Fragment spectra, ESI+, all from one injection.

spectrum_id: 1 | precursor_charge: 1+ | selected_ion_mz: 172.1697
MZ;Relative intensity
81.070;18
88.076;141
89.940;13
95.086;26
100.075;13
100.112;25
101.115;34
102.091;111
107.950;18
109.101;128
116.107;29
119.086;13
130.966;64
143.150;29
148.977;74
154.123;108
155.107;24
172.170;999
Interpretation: Likely formula C10H21NO ([M+H]+, ion C10H22NO+). This scan alone may not settle the call. Observed at 551 s.
Peak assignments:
- 81.070 = C6H9+ loss of C4H13NO
- 88.076 = C4H10NO+ loss of C6H12
- 95.086 = C7H11+ loss of C3H11NO
- 100.075 = C5H10NO+ loss of C5H12
- 100.112 = C6H14N+ loss of C4H8O
- 102.091 = C5H12NO+ loss of C5H10
- 109.101 = C8H13+ loss of C2H9NO
- 116.107 = C6H14NO+ loss of C4H8
- 172.170 = precursor
Chance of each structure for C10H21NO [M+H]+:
- Decanamide, CCCCCCCCCC(N)=O, p=0.11
- N,N-Dimethyloctanamide, CCCCCCCC(=O)N(C)C, p=0.06
- none of these, p=0.83

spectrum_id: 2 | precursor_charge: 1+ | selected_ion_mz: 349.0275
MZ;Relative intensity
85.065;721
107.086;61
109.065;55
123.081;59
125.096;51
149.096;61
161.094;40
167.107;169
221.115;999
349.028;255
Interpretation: Low-mass fragments fit 125.096 C8H13O+, 123.081 C8H11O+, 109.065 C7H9O+, 107.086 C8H11+, 85.065 C5H9O+. Observed at 556 s.

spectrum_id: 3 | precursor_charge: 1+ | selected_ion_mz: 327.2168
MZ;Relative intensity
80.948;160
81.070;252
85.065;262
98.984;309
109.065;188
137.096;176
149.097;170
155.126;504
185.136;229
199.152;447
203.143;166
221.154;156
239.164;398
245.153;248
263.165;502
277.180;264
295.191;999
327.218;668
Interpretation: Likely formula C18H30O5 ([M+H]+, ion C18H31O5+). Observed at 556 s.
Peak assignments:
- 81.070 = C6H9+
- 85.065 = C5H9O+
- 109.065 = C7H9O+
- 137.096 = C9H13O+
- 149.097 = C10H13O+
- 221.154 = C14H21O2+
- 239.164 = C14H23O3+ loss of C4H8O2
- 245.153 = C16H21O2+ loss of C2H10O3
- 263.165 = C16H23O3+ loss of C2H8O2
- 277.180 = C17H25O3+ loss of CH6O2
- 295.191 = C17H27O4+ loss of CH4O
- 327.218 = precursor

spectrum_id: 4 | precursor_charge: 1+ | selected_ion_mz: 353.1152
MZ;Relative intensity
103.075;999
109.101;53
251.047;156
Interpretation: Likely formula C17H21O6P ([M+H]+, ion C17H22O6P+). Likely class: Organic phosphoric acids and derivatives. Observed at 557 s.
Peak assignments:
- 103.075 = C5H11O2+
- 109.101 = C8H13+
- 251.047 = C12H12O4P+
Chance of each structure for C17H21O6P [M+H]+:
- COCCOCCOP(=O)(Oc1ccccc1)Oc1ccccc1 (in silico), p=0.18
- none of these, p=0.82

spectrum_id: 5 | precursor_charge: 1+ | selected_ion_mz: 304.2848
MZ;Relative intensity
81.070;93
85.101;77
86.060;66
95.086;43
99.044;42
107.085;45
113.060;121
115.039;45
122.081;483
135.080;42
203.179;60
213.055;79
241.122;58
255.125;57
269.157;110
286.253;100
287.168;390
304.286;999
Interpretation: Best ion formula, uncertain: C17H38NO3+. Observed at 544 s.

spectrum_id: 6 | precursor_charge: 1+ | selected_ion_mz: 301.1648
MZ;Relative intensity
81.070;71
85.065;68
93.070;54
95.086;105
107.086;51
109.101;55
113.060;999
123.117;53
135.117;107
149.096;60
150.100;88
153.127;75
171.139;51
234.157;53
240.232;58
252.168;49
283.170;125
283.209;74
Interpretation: Best ion formula, uncertain: C15H25O6+. This scan alone may not settle the call. Observed at 559 s.
Peak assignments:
- 81.070 = C6H9+
- 85.065 = C5H9O+
- 93.070 = C7H9+
- 95.086 = C7H11+
- 107.086 = C8H11+
- 109.101 = C8H13+
- 113.060 = C6H9O2+
- 123.117 = C9H15+
- 135.117 = C10H15+
- 149.096 = C10H13O+
- 153.127 = C10H17O+
- 171.139 = C10H19O2+
Chance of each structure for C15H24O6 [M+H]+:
- CCC(=O)OC1CC2CC(OC(=O)CO)C1(C)OC2(C)C, p=0.07
- CC(=O)COC1CC2CC(OCC(=O)O)C1(C)OC2(C)C, p=0.03
- none of these, p=0.90

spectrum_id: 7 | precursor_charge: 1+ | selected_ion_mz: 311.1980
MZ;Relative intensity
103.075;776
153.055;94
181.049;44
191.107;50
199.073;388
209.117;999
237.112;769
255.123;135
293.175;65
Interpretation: Low-mass fragments fit 153.055 C8H9O3+, 103.075 C5H11O2+. Observed at 562 s.

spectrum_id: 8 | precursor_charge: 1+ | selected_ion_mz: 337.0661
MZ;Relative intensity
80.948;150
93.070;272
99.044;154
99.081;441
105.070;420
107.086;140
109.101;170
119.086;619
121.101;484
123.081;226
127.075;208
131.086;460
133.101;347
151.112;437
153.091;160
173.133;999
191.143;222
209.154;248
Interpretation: Low-mass fragments fit 133.101 C10H13+, 131.086 C10H11+, 127.075 C7H11O2+, 123.081 C8H11O+, 121.101 C9H13+, 119.086 C9H11+, 109.101 C8H13+, 107.086 C8H11+, 105.070 C8H9+, 99.081 C6H11O+, 99.044 C5H7O2+, 93.070 C7H9+. Observed at 543 s.

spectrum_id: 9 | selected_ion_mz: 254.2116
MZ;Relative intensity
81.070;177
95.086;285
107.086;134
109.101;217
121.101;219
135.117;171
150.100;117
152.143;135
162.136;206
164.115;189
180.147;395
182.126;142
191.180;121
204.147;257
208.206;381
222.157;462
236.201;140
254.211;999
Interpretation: Best ion formula, uncertain: C15H28NO2+. Observed at 534 s.
Peak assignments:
- 81.070 = C6H9+
- 95.086 = C7H11+
- 107.086 = C8H11+
- 109.101 = C8H13+
- 121.101 = C9H13+
- 135.117 = C10H15+
- 152.143 = C10H18N+
- 191.180 = C14H23+ loss of CH5NO2
- 208.206 = C14H26N+ loss of CH2O2
- 236.201 = C15H26NO+ loss of H2O
- 254.211 = precursor

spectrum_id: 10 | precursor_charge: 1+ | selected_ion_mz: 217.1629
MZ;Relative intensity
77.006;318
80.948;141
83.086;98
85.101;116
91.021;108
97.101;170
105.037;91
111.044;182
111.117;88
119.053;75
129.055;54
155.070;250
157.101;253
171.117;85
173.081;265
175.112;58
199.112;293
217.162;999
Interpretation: Best ion formula, uncertain: C12H25OS+. This spectrum alone may not be enough to confirm it. Observed at 540 s.

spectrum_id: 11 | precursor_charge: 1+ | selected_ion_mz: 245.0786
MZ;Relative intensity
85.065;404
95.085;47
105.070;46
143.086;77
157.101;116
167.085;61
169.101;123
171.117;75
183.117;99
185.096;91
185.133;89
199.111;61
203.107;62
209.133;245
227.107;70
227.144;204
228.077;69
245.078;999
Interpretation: Best ion formula, uncertain: C12H14NaO4+. This scan alone may not settle the call. Observed at 547 s.

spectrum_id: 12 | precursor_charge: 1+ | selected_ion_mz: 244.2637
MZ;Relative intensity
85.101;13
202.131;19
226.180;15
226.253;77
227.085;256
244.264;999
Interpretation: Mass differences fit H2O to 226.253. Low-mass fragments fit 85.101 C6H13+. Observed at 550 s.

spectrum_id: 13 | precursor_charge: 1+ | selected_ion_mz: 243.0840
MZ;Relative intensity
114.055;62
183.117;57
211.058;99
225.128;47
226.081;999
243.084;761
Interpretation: Likely formula C15H14OS ([M+H]+, ion C15H15OS+). Observed at 555 s.
Peak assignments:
- 183.117 = C14H15+ loss of COS
- 211.058 = C14H11S+ loss of CH4O
- 226.081 = C15H14S+•
- 243.084 = precursor
Chance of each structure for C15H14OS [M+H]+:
- 9,9-dimethylthioxanthene 10-oxide, CC1(C)c2ccccc2S(=O)c2ccccc21, p=0.10
- 2,7-dimethyl-9H-thioxanthene 10-oxide, Cc1ccc2c(c1)Cc1cc(C)ccc1S2=O, p=0.07
- 2-ethyl-8-methyldibenzothiophene 5-oxide, CCc1ccc2c(c1)-c1cc(C)ccc1S2=O, p=0.04
- 1,2-dimethyl-9H-thioxanthene 10-oxide, Cc1ccc2c(c1C)Cc1ccccc1S2=O, p=0.04
- none of these, p=0.75

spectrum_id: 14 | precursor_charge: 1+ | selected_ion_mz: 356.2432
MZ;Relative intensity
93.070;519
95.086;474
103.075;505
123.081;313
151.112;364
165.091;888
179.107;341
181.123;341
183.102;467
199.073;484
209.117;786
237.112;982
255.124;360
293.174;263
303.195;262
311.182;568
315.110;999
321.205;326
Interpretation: Best ion formula, uncertain: C19H34NO5+. This scan alone may not settle the call. Observed at 563 s.
Peak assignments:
- 93.070 = C7H9+
- 95.086 = C7H11+
- 103.075 = C5H11O2+
- 123.081 = C8H11O+
- 151.112 = C10H15O+
- 165.091 = C10H13O2+
- 179.107 = C11H15O2+
- 181.123 = C11H17O2+
- 183.102 = C10H15O3+
- 209.117 = C12H17O3+
- 255.124 = C13H19O5+
- 303.195 = C19H27O3+ loss of 2 H2O + NH3
- 321.205 = C19H29O4+ loss of H2O + NH3

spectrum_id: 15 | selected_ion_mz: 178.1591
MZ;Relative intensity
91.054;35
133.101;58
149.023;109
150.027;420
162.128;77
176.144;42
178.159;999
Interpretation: The ion is C12H20N+. Observed at 548 s.

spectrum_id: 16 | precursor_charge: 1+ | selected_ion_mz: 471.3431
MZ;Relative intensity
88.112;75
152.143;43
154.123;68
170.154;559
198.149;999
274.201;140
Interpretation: Best ion formula, uncertain: C25H47N2O6+. Another ion of the same compound would help confirm this. Observed at 543 s.
Peak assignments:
- 88.112 = C5H14N+
- 152.143 = C10H18N+
- 154.123 = C9H16NO+
- 170.154 = C10H20NO+
- 198.149 = C11H20NO2+
- 274.201 = C14H28NO4+

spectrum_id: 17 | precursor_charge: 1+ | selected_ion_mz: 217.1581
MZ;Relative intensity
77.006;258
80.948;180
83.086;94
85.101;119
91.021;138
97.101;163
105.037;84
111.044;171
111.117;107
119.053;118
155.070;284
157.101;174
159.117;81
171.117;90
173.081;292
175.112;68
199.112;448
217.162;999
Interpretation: Mass differences fit C3H6 to 175.112, C2H6O to 171.117. Low-mass fragments fit 171.117 C13H15+, 159.117 C12H15+, 157.101 C12H13+, 111.117 C8H15+, 97.101 C7H13+, 85.101 C6H13+, 83.086 C6H11+. Observed at 538 s.

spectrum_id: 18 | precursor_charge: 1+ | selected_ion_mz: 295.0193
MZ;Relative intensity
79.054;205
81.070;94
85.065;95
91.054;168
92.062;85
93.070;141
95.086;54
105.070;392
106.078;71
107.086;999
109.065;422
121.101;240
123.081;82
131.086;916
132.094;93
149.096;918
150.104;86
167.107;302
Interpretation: Low-mass fragments fit 93.070 C7H9+, 91.054 C7H7+, 85.065 C5H9O+, 81.070 C6H9+, 79.054 C6H7+. Possible markers: 91.054 (benzyl or tropylium). Observed at 556 s.

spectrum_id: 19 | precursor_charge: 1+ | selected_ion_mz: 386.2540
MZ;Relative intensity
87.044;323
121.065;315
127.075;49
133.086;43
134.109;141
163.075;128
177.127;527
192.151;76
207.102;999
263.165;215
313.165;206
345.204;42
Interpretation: Likely Cc1cc(CCC(=O)OCCOCCOCCO)cc(C(C)(C)C)c1O (C20H32O6, [M+NH4]+). Likely class: Benzene and substituted derivatives. Observed at 537 s.
Peak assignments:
- 87.044 = C4H7O2+
- 121.065 = C8H9O+
- 127.075 = C7H11O2+
- 133.086 = C6H13O3+ from *CCOCCOCCO
- 134.109 = C10H14+•
- 163.075 = C10H11O2+
- 177.127 = C12H17O+ from *Cc1cc(C)c(O)c(C(C)(C)C)c1
- 207.102 = C12H15O3+
- 313.165 = C16H25O6+ from *c1cc(CCC(=O)OCCOCCOCCO)cc(C)c1O
Chance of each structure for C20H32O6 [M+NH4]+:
- Cc1cc(CCC(=O)OCCOCCOCCO)cc(C(C)(C)C)c1O, p=0.78
- none of these, p=0.22

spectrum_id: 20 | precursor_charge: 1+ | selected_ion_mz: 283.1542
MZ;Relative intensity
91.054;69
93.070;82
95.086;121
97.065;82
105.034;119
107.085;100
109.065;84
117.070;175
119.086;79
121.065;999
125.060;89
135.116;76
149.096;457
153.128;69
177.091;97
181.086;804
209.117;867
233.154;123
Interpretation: Likely formula C15H22O5 ([M+H]+, ion C15H23O5+). Observed at 558 s.
Peak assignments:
- 91.054 = C7H7+
- 93.070 = C7H9+
- 95.086 = C7H11+
- 97.065 = C6H9O+
- 105.034 = C7H5O+
- 107.085 = C8H11+
- 109.065 = C7H9O+
- 117.070 = C9H9+
- 119.086 = C9H11+
- 121.065 = C8H9O+
- 125.060 = C7H9O2+
- 135.116 = C10H15+
- 149.096 = C10H13O+
- 153.128 = C10H17O+
- 177.091 = C11H13O2+
- 181.086 = C10H13O3+
- 209.117 = C12H17O3+ loss of C3H6O2

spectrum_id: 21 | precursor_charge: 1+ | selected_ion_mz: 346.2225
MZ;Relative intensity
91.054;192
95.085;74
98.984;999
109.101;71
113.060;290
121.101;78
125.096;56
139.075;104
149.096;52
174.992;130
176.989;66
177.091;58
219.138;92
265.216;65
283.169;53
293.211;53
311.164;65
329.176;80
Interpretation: The ion is C17H32NO6+. This scan alone may not settle the call. Observed at 564 s.

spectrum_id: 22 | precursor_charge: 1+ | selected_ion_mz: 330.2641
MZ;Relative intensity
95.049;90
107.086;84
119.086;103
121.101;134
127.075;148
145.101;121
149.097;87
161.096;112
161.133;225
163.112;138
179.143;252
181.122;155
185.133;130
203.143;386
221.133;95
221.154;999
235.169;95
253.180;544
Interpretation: Best ion formula, uncertain: C18H36NO4+. Observed at 535 s.
Peak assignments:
- 95.049 = C6H7O+
- 107.086 = C8H11+
- 119.086 = C9H11+
- 121.101 = C9H13+
- 127.075 = C7H11O2+
- 145.101 = C11H13+
- 149.097 = C10H13O+
- 161.096 = C11H13O+
- 161.133 = C12H17+
- 163.112 = C11H15O+
- 179.143 = C12H19O+
- 181.122 = C11H17O2+
- 235.169 = C15H23O2+ loss of C3H13NO2
- 253.180 = C15H25O3+ loss of C3H11NO

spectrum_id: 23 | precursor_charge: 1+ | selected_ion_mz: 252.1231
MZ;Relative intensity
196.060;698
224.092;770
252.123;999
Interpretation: Likely CCOC(=O)c1cc(C(=O)OCC)c(C)nc1C (C13H17NO4, [M+H]+). Likely class: Pyridines and derivatives. Observed at 547 s.
Peak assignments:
- 196.060 = C9H10NO4+ loss of C4H8
- 224.092 = C11H14NO4+ loss of C2H4
- 252.123 = precursor
Chance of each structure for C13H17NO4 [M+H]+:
- CCOC(=O)c1cc(C(=O)OCC)c(C)nc1C, p=0.73
- diethyl 2-ethylpyridine-3,5-dicarboxylate, CCOC(=O)c1cnc(CC)c(C(=O)OCC)c1, p=0.08
- none of these, p=0.19

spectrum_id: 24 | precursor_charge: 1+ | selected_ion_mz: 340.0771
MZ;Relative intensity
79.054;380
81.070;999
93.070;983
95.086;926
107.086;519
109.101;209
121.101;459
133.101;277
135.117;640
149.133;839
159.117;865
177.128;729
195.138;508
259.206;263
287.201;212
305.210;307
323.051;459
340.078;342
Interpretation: Mass differences fit NH3 to 323.051. Low-mass fragments fit 135.117 C10H15+, 133.101 C10H13+, 121.101 C9H13+, 109.101 C8H13+, 107.086 C8H11+, 95.086 C7H11+, 93.070 C7H9+, 81.070 C6H9+, 79.054 C6H7+. Ranked ion formulas (unconfirmed): C16H19ClNO3S+, score 0.37. Observed at 555 s.

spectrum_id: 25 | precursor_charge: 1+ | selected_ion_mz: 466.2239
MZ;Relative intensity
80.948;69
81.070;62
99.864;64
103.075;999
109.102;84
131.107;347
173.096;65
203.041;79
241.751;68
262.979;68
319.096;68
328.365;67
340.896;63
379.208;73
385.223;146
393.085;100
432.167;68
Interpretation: Low-mass fragments fit 131.107 C7H15O2+, 109.102 C8H13+, 103.075 C5H11O2+, 81.070 C6H9+. Observed at 542 s.

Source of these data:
Source given for the study: environmental samples
Mass spectrometer: Q Exactive
Setting: coral reef
Material: reef water dissolved organic matter
Study: Moorea2021 Diel PearlJam Recharge
